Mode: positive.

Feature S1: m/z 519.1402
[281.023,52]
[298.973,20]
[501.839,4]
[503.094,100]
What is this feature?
Reads as siloxane background ion. A better scan would help confirm this. Estimated probability 0.93. Retention time: 18.8 min.

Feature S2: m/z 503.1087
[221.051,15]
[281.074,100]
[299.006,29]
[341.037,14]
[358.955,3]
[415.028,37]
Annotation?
Reads as siloxane background ion. A better scan would help confirm this. Estimated probability 0.93. Retention time: 18.8 min.

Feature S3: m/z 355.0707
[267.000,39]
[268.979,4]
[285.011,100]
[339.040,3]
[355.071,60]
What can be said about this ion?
Reads as siloxane background ion. Estimated probability 0.95. Retention time: 18.9 min.

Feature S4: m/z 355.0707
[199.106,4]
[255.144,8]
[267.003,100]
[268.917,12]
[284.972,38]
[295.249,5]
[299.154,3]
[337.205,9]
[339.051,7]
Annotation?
Reads as siloxane background ion. A better scan would help confirm this. Estimated probability 0.93. Retention time: 18.9 min.

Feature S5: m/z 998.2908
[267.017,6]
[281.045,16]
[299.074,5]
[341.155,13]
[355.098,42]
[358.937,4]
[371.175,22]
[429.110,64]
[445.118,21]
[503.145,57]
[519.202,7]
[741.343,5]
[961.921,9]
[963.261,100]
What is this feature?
Reads as siloxane background ion. A better scan would help confirm this. Estimated probability 0.93. Retention time: 19.0 min.

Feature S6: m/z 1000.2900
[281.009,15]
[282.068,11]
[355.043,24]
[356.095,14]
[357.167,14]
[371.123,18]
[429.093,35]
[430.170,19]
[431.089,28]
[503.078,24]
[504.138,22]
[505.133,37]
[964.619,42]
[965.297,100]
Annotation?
Reads as siloxane background ion. A better scan would help confirm this. Estimated probability 0.92. Retention time: 19.0 min.

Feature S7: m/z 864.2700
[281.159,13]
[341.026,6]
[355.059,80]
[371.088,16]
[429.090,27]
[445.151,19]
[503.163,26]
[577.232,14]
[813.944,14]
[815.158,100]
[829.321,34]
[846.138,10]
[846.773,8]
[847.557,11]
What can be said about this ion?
Reads as siloxane background ion. A better scan would help confirm this. Estimated probability 0.84. Retention time: 19.0 min.

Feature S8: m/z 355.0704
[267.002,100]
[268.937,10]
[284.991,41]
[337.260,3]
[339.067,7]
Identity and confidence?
Reads as siloxane background ion. A better scan would help confirm this. Estimated probability 0.93. Retention time: 19.1 min.

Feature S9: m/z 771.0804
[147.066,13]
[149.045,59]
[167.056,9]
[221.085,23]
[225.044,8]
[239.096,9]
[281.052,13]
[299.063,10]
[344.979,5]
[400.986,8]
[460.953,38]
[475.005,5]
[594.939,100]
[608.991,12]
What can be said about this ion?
Reads as siloxane background ion. Estimated probability 0.95. Retention time: 19.5 min.

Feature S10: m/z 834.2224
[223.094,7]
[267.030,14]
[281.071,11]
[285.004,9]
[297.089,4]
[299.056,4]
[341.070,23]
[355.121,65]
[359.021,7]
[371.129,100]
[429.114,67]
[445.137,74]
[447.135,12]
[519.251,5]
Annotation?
Reads as siloxane background ion. A better scan would help confirm this. Estimated probability 0.93. Retention time: 19.5 min.

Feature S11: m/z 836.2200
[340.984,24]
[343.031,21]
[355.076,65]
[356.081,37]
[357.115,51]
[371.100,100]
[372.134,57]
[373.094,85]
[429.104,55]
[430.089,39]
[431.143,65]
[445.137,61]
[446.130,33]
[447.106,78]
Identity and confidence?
Reads as siloxane background ion. A better scan would help confirm this. Estimated probability 0.93. Retention time: 19.6 min.

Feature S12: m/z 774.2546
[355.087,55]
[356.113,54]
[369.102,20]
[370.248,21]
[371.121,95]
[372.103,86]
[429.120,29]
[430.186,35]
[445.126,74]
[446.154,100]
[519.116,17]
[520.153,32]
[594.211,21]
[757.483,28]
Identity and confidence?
Reads as siloxane background ion. A better scan would help confirm this. Estimated probability 0.93. Retention time: 19.6 min.

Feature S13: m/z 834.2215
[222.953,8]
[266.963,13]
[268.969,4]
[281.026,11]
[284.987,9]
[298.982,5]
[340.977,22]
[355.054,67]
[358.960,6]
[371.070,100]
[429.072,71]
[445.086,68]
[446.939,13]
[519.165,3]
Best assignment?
Reads as siloxane background ion. A better scan would help confirm this. Estimated probability 0.93. Retention time: 19.7 min.

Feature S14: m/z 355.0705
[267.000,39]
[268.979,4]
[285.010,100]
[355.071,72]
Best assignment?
Reads as siloxane background ion. Estimated probability 0.95. Retention time: 19.9 min.

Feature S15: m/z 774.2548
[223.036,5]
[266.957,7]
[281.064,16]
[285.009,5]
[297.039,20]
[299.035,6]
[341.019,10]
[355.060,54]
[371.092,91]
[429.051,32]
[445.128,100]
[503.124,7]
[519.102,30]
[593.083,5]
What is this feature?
Reads as siloxane background ion. A better scan would help confirm this. Estimated probability 0.93. Retention time: 20.0 min.

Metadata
Instrument: LTQ Velos ETD
Study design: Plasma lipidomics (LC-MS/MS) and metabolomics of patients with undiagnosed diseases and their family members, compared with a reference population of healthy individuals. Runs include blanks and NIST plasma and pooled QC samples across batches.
Run type: blank
Method: LC-MS/MS lipidomics, positive mode
Project: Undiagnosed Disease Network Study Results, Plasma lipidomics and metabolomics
